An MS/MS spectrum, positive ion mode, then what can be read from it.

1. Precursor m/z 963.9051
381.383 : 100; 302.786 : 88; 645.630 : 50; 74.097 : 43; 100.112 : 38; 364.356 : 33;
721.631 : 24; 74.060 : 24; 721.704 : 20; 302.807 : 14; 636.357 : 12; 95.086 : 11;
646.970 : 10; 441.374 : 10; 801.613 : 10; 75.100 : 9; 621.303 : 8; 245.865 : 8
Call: Formula: undetermined. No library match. Retention time: 21.2 min. Energy setting: 30.

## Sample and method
MS platform: Thermo Q Exactive HF-X Orbitrap
Method: data-dependent MS2, positive mode
Run type: pooled QC
Run details: chromatography: Reversed phase; Thermo Accucore C30 (150 x 2.1mm,2.6um); material: Hep3B Cells
Title: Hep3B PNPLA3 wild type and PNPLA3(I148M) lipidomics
